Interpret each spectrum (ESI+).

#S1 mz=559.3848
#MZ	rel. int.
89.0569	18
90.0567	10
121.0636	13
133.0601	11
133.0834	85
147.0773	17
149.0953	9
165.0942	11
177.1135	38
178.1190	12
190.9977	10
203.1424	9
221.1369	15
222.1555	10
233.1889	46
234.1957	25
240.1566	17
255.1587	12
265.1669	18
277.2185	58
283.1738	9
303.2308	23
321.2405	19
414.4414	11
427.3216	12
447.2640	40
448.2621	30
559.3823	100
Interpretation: Tentative composition C30H55O9+. This scan alone may not settle the call. Retention time: 460 s.

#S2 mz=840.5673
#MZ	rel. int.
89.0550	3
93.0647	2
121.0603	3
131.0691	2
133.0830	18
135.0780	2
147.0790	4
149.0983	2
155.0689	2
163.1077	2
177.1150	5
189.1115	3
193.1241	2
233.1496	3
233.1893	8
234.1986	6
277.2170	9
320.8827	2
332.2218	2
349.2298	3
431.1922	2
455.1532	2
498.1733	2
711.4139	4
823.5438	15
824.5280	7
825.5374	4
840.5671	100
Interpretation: Ion formula C42H82NO15+; adduct and structure open. This scan alone may not settle the call. Retention time: 461 s.

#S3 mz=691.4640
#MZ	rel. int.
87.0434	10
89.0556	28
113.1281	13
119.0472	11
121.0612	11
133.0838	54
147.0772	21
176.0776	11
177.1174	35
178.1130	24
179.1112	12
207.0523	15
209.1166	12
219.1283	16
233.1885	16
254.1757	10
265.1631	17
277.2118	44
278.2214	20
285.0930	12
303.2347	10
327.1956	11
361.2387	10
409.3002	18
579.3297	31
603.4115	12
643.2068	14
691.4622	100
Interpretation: Tentative composition C36H67O12+. This scan alone may not settle the call. Much of the strong signal is not assigned to this ion. Retention time: 466 s.

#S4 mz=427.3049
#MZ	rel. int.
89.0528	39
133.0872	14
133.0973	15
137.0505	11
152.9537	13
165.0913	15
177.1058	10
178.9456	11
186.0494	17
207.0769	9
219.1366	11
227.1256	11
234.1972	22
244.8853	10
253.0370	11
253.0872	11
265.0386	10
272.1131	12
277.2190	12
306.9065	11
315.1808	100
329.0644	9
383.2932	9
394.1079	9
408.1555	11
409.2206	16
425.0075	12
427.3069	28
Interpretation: Tentative composition C24H43O6+. This scan alone may not settle the call. Retention time: 470 s.

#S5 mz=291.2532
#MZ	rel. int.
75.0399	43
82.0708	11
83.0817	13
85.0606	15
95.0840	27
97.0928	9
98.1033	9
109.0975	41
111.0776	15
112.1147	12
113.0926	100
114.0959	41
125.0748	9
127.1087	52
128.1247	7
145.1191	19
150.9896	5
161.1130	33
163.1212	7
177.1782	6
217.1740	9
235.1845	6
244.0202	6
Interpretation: Tentative composition C16H35O4+. Much of the strong signal is not assigned to this ion. Retention time: 470 s.

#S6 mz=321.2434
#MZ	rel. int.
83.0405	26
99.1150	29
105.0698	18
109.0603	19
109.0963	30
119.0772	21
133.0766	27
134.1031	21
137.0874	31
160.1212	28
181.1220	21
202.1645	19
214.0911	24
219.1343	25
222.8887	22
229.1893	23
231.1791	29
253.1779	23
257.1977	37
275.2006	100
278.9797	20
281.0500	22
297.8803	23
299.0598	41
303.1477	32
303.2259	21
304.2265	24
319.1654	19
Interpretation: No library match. No confident formula. Mass differences fit C2H6O to 275.2006. Fragments with one fitting formula: 105.0698 C8H9+. Retention time: 472 s.

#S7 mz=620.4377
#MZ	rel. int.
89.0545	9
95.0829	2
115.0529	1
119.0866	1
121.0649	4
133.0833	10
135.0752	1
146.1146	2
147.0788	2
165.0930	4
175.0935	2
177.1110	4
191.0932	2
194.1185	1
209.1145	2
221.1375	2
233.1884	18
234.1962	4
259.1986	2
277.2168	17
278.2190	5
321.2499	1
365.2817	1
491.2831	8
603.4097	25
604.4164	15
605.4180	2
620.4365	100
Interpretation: [M+NH4]+ of C32H58O10; best candidate, uncertain: Igepal CA, CC(C)(C)CC(C)(C)c1ccc(OCCOCCOCCOCCOCCOCCOCCOCCOCCO)cc1. Retention time: 477 s.
Assigned peaks: 115.0529: C9H7+ | 121.0649: C8H9O+ | 177.1110: C8H17O4+ | 221.1375: C10H21O5+ | 233.1884: C16H25O+ | 234.1962: C16H26O+• | 491.2831: C24H43O10+ (C8H19N lost) | 603.4097: C32H59O10+ (NH3 lost) | 620.4365: C32H62NO10+ precursor
Chance of each structure for C32H58O10 [M+NH4]+: Igepal CA, CC(C)(C)CC(C)(C)c1ccc(OCCOCCOCCOCCOCCOCCOCCOCCOCCO)cc1 0.58 | CCCCCCCCc1ccc(OCCOCCOCCOCCOCCOCCOCCOCCOCCO)cc1 0.13 | not listed 0.29

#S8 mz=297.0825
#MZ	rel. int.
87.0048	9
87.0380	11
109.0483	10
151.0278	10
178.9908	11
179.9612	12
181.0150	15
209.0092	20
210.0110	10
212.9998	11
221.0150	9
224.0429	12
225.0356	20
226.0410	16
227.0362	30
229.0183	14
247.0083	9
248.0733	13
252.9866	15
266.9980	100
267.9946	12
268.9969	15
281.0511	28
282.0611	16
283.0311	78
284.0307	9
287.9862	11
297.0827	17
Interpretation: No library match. No confident formula. Mass differences fit C5H8 to 229.0183. Fragments with one fitting formula: 109.0483 C3H9O4+. Retention time: 479 s.

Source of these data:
Species: Citrus sinensis
Instrument: maXis 4G
Sample metadata: extract: ethanol (100%); material: leaf
Dataset: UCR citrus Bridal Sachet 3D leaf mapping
